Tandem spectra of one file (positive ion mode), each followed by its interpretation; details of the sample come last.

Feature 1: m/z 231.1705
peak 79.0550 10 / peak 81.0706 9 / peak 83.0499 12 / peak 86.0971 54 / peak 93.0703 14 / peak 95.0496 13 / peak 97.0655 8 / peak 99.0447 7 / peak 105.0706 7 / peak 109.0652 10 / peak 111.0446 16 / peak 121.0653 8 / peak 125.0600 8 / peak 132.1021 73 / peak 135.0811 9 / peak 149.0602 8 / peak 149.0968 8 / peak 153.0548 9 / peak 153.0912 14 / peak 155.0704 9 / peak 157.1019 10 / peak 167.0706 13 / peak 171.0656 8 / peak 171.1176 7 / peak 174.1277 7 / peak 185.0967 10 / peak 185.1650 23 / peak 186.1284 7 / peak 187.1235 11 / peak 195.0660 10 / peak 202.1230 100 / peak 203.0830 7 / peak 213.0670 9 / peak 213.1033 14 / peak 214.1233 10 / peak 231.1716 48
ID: Ion C11H23N2O3+, likely [M+H]+ of C11H22N2O3; structure open. (p = 0.97). Retention time: 2.8 min.
Assigned peaks: 79.0550 C6H7+ loss of C5H16N2O3; 81.0706 C6H9+ loss of C5H14N2O3; 83.0499 C5H7O+ loss of C6H16N2O2; 86.0971 C5H12N+ loss of C6H11NO3; 93.0703 C7H9+ loss of C4H14N2O3; 95.0496 C6H7O+ loss of C5H16N2O2; 97.0655 C6H9O+ loss of C5H14N2O2; 99.0447 C5H7O2+ loss of C6H16N2O; 105.0706 C8H9+ loss of C3H14N2O3; 109.0652 C7H9O+ loss of C4H14N2O2; 111.0446 C6H7O2+ loss of C5H16N2O; 121.0653 C8H9O+ loss of C3H14N2O2; 125.0600 C7H9O2+ loss of C4H14N2O; 132.1021 C6H14NO2+ loss of C5H9NO; 135.0811 C9H11O+ loss of C2H12N2O2; 149.0968 C10H13O+ loss of CH10N2O2; 153.0912 C9H13O2+ loss of C2H10N2O; 185.1650 C10H21N2O+ loss of CH2O2; 231.1716 precursor

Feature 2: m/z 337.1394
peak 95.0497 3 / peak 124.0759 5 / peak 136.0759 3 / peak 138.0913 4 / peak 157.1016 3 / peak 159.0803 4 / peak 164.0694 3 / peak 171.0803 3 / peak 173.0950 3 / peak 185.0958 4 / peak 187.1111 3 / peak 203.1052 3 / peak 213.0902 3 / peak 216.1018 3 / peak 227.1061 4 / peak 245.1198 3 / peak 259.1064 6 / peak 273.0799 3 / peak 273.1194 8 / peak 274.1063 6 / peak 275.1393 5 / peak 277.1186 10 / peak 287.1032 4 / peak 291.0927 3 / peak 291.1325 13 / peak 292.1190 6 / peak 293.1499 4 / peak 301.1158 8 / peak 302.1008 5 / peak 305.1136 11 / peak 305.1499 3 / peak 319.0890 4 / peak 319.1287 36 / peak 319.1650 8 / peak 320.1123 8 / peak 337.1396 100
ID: Tentative composition C16H21N2O6+. (p = 0.90). Retention time: 2.8 min.
Assigned peaks: 95.0497 C6H7O+; 124.0759 C7H10NO+; 136.0759 C8H10NO+; 138.0913 C8H12NO+ loss of C8H9NO5; 157.1016 C12H13+ loss of C4H8N2O6; 159.0803 C11H11O+ loss of C5H10N2O5; 171.0803 C12H11O+ loss of C4H10N2O5; 185.0958 C13H13O+ loss of C3H8N2O5; 216.1018 C13H14NO2+ loss of C3H7NO4; 259.1064 C11H17NO6+•; 275.1393 C15H19N2O3+ loss of CH2O3; 277.1186 C14H17N2O4+ loss of C2H4O2; 287.1032 C15H15N2O4+ loss of CH6O2; 292.1190 C15H18NO5+ loss of CH3NO; 293.1499 C15H21N2O4+ loss of CO2; 305.1136 C15H17N2O5+ loss of CH4O; 319.1287 C16H19N2O5+ loss of H2O; 337.1396 precursor

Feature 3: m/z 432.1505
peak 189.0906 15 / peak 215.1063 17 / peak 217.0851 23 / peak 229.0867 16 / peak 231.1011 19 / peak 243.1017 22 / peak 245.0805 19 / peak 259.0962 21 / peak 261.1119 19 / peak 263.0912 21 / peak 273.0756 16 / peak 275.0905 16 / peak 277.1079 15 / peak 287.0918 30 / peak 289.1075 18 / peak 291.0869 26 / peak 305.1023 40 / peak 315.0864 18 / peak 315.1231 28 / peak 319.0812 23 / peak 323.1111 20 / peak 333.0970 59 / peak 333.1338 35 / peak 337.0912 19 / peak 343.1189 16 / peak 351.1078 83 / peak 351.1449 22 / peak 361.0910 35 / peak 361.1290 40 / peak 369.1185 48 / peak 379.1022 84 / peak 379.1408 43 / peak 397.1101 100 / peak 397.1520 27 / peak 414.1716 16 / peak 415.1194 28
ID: Ion C18H26NO11+, likely [M+NH4]+ of C18H22O11; structure open. (p = 0.91). Retention time: 2.8 min.
Assigned peaks: 189.0906 C12H13O2+; 215.1063 C14H15O2+; 229.0867 C14H13O3+; 243.1017 C15H15O3+ loss of C3H11NO8; 259.0962 C15H15O4+ loss of C3H11NO7; 261.1119 C15H17O4+ loss of C3H9NO7; 263.0912 C14H15O5+ loss of C4H11NO6; 273.0756 C15H13O5+ loss of C3H13NO6; 277.1079 C15H17O5+ loss of C3H9NO6; 287.0918 C16H15O5+ loss of C2H11NO6; 289.1075 C16H17O5+ loss of C2H9NO6; 291.0869 C15H15O6+ loss of C3H11NO5; 305.1023 C16H17O6+ loss of C2H9NO5; 315.0864 C17H15O6+ loss of CH11NO5; 319.0812 C16H15O7+ loss of C2H11NO4; 333.0970 C17H17O7+ loss of CH9NO4; 351.1078 C17H19O8+ loss of CH7NO3; 369.1185 C17H21O9+ loss of CH5NO2; 379.1022 C18H19O9+ loss of 2 H2O + NH3

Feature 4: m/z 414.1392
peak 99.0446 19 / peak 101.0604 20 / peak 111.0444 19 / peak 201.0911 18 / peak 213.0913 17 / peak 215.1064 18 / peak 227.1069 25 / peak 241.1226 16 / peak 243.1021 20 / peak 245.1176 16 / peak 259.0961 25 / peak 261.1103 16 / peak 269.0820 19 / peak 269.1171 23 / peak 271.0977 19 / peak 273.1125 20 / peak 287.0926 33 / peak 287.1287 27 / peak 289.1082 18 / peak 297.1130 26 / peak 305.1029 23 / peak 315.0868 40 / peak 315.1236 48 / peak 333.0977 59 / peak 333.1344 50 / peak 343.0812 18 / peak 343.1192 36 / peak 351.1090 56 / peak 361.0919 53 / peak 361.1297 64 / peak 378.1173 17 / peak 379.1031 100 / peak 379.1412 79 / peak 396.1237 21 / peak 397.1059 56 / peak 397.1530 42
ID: Ion C18H24NO10+, likely [M+NH4]+ of C18H20O10; structure open. (p = 0.89). Retention time: 2.8 min.
Assigned peaks: 99.0446 C5H7O2+; 101.0604 C5H9O2+; 111.0444 C6H7O2+; 201.0911 C13H13O2+; 213.0913 C14H13O2+; 215.1064 C14H15O2+ loss of C4H9NO8; 227.1069 C15H15O2+ loss of C3H9NO8; 241.1226 C16H17O2+ loss of C2H7NO8; 243.1021 C15H15O3+ loss of C3H9NO7; 245.1176 C15H17O3+ loss of C3H7NO7; 259.0961 C15H15O4+ loss of C3H9NO6; 269.0820 C16H13O4+ loss of C2H11NO6; 269.1171 C17H17O3+ loss of CH7NO7; 271.0977 C16H15O4+ loss of C2H9NO6; 273.1125 C16H17O4+ loss of C2H7NO6; 287.0926 C16H15O5+ loss of C2H9NO5; 287.1287 C17H19O4+ loss of CH5NO6; 289.1082 C16H17O5+ loss of C2H7NO5; 305.1029 C16H17O6+ loss of C2H7NO4; 315.0868 C17H15O6+ loss of CH9NO4; 333.0977 C17H17O7+ loss of CH7NO3; 343.0812 C18H15O7+ loss of H9NO3; 351.1090 C17H19O8+ loss of CH5NO2; 361.0919 C18H17O8+ loss of 2 H2O + NH3; 379.1031 C18H19O9+ loss of H2O + NH3

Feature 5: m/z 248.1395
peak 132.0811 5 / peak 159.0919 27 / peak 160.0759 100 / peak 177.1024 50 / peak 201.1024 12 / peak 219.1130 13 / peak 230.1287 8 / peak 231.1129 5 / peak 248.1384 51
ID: [M+H]+ of C13H17N3O2; best candidate, uncertain: 3-amino-N-[2-(5-hydroxy-1H-indol-3-yl)ethyl]propanamide, NCCC(=O)NCCc1c[nH]c2ccc(O)cc12. Likely class: Indoles and derivatives. (p = 0.69). Retention time: 2.8 min.
Structure candidates for C13H17N3O2 [M+H]+, most likely first: 3-amino-N-[2-(5-hydroxy-1H-indol-3-yl)ethyl]propanamide, NCCC(=O)NCCc1c[nH]c2ccc(O)cc12 (69%); something else (31%)
Assigned peaks: 132.0811 C9H10N+ loss of C4H8N2O2; 159.0919 C10H11N2+ loss of C3H7NO2; 160.0759 C10H10NO+ loss of C3H8N2O; 177.1024 C10H13N2O+ loss of C3H5NO; 201.1024 C12H13N2O+ loss of CH5NO; 219.1130 C12H15N2O2+ loss of CH3N; 230.1287 C13H16N3O+ loss of H2O; 231.1129 C13H15N2O2+ loss of NH3; 248.1384 precursor

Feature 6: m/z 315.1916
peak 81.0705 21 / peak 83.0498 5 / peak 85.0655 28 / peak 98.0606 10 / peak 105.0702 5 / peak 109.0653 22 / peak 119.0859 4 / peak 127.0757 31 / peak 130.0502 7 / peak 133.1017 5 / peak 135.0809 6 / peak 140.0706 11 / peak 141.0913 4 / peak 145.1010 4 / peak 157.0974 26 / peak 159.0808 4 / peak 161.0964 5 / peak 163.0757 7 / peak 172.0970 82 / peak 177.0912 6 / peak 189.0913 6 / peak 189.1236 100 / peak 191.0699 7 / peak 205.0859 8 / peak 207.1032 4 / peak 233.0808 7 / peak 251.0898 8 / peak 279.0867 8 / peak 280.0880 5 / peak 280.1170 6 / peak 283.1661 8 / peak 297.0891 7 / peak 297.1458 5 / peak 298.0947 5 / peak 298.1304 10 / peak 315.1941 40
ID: Tentative composition C15H27N2O5+. This spectrum alone may not be enough to confirm it. (p = 0.80). Retention time: 2.8 min.
Assigned peaks: 81.0705 C6H9+; 83.0498 C5H7O+; 85.0655 C5H9O+; 98.0606 C5H8NO+; 105.0702 C8H9+; 109.0653 C7H9O+; 119.0859 C9H11+ loss of C6H16N2O5; 127.0757 C7H11O2+ loss of C8H16N2O3; 130.0502 C5H8NO3+ loss of C10H19NO2; 135.0809 C9H11O+ loss of C6H16N2O4; 140.0706 C7H10NO2+ loss of C8H17NO3; 141.0913 C8H13O2+ loss of C7H14N2O3; 157.0974 C7H13N2O2+ loss of C8H14O3; 159.0808 C11H11O+ loss of C4H16N2O4; 161.0964 C11H13O+ loss of C4H14N2O4; 163.0757 C10H11O2+ loss of C5H16N2O3; 172.0970 C8H14NO3+ loss of C7H13NO2; 189.0913 C12H13O2+ loss of C3H14N2O3; 189.1236 C8H17N2O3+ loss of C7H10O2; 205.0859 C12H13O3+ loss of C3H14N2O2; 283.1661 C14H23N2O4+ loss of CH4O; 315.1941 precursor

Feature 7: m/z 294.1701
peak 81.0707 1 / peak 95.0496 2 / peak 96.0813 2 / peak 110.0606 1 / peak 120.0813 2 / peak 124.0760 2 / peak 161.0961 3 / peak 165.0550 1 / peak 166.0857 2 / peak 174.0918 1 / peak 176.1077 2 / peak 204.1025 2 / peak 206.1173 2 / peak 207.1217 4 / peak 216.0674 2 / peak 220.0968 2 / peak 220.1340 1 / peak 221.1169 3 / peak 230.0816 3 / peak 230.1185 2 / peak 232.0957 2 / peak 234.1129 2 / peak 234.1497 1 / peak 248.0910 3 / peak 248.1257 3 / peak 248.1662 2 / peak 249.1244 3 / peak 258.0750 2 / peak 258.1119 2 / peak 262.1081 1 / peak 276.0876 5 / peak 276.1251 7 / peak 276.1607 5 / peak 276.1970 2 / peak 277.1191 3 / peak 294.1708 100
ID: Tentative composition C16H24NO4+. (p = 0.80). Retention time: 2.9 min.
Assigned peaks: 81.0707 C6H9+; 95.0496 C6H7O+ loss of C10H17NO3; 96.0813 C6H10N+ loss of C10H14O4; 110.0606 C6H8NO+ loss of C10H16O3; 120.0813 C8H10N+ loss of C8H14O4; 124.0760 C7H10NO+ loss of C9H14O3; 161.0961 C11H13O+ loss of C5H11NO3; 165.0550 C9H9O3+ loss of C7H15NO; 166.0857 C9H12NO2+ loss of C7H12O2; 174.0918 C11H12NO+ loss of C5H12O3; 176.1077 C11H14NO+ loss of C5H10O3; 204.1025 C12H14NO2+ loss of C4H10O2; 206.1173 C12H16NO2+ loss of C4H8O2; 220.0968 C12H14NO3+ loss of C4H10O; 220.1340 C13H18NO2+ loss of C3H6O2; 221.1169 C13H17O3+ loss of C3H7NO; 230.1185 C14H16NO2+ loss of C2H8O2; 234.1129 C13H16NO3+ loss of C3H8O; 234.1497 C14H20NO2+ loss of C2H4O2; 276.1607 C16H22NO3+ loss of H2O; 294.1708 precursor

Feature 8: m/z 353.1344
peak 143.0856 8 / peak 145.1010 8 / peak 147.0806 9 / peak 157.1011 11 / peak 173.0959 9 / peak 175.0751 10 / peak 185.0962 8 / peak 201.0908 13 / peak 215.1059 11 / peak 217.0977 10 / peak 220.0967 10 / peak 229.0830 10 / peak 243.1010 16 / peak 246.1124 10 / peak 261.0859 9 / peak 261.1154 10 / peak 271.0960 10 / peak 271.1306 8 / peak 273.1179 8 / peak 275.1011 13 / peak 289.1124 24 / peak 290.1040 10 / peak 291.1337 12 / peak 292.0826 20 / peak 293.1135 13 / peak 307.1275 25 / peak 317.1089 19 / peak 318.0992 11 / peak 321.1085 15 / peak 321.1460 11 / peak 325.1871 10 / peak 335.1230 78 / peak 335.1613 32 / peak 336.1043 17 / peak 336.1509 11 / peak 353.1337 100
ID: Tentative composition C16H21N2O7+. Retention time: 2.9 min.

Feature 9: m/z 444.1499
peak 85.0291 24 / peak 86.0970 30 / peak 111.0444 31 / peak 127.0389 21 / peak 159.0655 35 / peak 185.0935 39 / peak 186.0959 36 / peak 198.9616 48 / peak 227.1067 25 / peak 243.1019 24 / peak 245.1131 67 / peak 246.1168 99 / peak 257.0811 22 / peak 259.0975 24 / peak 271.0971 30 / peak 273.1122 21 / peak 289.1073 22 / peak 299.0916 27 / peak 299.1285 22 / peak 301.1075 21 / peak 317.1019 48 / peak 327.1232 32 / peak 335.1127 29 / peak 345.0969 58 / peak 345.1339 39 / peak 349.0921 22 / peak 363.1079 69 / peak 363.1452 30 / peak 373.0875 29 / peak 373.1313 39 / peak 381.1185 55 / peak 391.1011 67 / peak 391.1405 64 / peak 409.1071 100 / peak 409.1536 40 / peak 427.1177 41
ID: Composition C19H26NO11+; not identified further. Retention time: 2.9 min.

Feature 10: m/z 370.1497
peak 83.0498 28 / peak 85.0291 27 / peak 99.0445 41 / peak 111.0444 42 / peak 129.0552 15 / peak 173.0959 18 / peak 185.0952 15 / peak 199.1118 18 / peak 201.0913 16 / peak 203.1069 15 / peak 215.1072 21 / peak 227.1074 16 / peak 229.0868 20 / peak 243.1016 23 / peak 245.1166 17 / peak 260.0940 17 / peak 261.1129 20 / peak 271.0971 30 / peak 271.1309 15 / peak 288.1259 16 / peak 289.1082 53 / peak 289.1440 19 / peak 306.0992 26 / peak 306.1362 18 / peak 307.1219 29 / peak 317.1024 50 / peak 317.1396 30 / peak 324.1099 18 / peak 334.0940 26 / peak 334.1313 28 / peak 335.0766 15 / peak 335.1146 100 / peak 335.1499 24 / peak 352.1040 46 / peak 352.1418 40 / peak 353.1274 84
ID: Small ions: 129.0552 C6H9O3+, 111.0444 C6H7O2+, 99.0445 C5H7O2+, 85.0291 C4H5O2+, 83.0498 C5H7O+. No confident formula. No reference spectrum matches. Retention time: 3.0 min.

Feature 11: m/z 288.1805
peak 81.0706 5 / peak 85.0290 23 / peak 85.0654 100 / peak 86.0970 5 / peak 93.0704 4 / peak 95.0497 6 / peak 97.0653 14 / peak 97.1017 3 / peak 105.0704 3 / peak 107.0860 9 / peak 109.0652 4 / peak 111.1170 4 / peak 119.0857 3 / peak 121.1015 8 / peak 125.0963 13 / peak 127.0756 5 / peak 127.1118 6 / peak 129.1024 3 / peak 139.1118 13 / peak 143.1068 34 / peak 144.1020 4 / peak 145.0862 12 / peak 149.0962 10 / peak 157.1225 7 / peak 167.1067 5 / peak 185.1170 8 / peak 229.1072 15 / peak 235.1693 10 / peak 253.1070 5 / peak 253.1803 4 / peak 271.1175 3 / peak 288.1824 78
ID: Composition C14H26NO5+; not identified further. This scan alone may not settle the call. (p = 0.96). Retention time: 3.0 min.
Assigned peaks: 81.0706 C6H9+; 85.0290 C4H5O2+; 85.0654 C5H9O+; 86.0970 C5H12N+; 93.0704 C7H9+ loss of C7H17NO5; 95.0497 C6H7O+ loss of C8H19NO4; 97.0653 C6H9O+ loss of C8H17NO4; 107.0860 C8H11+ loss of C6H15NO5; 125.0963 C8H13O+ loss of C6H13NO4; 127.0756 C7H11O2+ loss of C7H15NO3; 127.1118 C8H15O+ loss of C6H11NO4; 139.1118 C9H15O+ loss of C5H11NO4; 143.1068 C8H15O2+ loss of C6H11NO3; 144.1020 C7H14NO2+ loss of C7H12O3; 149.0962 C10H13O+ loss of C4H13NO4; 157.1225 C9H17O2+ loss of C5H9NO3; 167.1067 C10H15O2+ loss of C4H11NO3; 185.1170 C10H17O3+ loss of C4H9NO2; 229.1072 C11H17O5+ loss of C3H9N; 288.1824 precursor

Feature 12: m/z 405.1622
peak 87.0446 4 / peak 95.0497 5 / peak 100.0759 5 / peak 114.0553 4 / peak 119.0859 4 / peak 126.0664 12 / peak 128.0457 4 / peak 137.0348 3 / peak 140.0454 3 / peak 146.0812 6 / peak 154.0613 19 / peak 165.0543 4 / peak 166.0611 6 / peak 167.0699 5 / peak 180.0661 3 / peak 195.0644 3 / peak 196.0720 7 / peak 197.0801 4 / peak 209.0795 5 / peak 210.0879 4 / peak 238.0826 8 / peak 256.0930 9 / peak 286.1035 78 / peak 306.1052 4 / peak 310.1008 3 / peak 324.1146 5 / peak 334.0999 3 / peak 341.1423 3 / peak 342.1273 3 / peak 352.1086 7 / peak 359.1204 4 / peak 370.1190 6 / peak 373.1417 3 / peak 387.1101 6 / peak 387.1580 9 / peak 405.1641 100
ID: Small ions: 166.0611 C7H8N3O2+, 154.0613 C6H8N3O2+, 146.0812 C6H12NO3+, 126.0664 C5H8N3O+, 119.0859 C9H11+, 114.0553 C5H8NO2+, 100.0759 C5H10NO+, 95.0497 C6H7O+. No confident formula. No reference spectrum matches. Retention time: 3.0 min.

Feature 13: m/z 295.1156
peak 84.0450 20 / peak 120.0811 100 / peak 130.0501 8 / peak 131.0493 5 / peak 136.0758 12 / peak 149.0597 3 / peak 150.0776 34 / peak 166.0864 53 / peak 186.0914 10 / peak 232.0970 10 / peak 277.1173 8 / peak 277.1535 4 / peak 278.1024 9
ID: Small ions: 150.0776 C6H8N5+, 136.0758 C8H10NO+, 130.0501 C5H8NO3+, 120.0811 C8H10N+, 84.0450 C4H6NO+. No confident formula. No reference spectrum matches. Retention time: 3.0 min.

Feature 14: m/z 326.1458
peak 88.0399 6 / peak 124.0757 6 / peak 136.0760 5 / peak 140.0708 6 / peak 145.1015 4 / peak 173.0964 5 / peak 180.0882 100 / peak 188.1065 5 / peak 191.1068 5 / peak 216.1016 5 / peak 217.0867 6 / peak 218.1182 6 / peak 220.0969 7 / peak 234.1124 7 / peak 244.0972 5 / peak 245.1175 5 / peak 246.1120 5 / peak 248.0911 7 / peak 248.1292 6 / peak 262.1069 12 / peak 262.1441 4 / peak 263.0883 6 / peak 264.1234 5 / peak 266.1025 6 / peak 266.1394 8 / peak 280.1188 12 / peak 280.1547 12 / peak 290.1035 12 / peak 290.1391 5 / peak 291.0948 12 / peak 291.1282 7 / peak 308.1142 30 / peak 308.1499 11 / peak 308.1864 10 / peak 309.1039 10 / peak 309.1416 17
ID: Tentative composition C12H24NO9+. This scan alone may not settle the call. Retention time: 3.1 min.

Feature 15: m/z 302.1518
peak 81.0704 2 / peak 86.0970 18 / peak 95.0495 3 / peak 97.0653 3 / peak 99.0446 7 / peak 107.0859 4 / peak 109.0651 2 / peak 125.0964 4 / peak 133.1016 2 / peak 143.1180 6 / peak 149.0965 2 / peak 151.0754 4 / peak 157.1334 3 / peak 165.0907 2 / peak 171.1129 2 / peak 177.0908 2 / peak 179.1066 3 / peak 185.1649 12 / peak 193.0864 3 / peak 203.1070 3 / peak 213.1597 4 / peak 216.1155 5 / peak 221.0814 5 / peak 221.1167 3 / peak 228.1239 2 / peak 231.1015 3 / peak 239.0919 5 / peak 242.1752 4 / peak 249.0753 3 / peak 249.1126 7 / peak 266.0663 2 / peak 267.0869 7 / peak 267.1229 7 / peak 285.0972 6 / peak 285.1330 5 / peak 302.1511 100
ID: Likely calcium adduct ion: CaC12H26N2O4+. (p = 0.54). Retention time: 3.1 min.

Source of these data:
Source given for the study: environmental samples
Instrument: Q Exactive
Preparation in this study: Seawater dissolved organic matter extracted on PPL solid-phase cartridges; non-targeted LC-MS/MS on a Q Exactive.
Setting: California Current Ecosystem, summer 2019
Extract: PPL solid-phase extraction
Material: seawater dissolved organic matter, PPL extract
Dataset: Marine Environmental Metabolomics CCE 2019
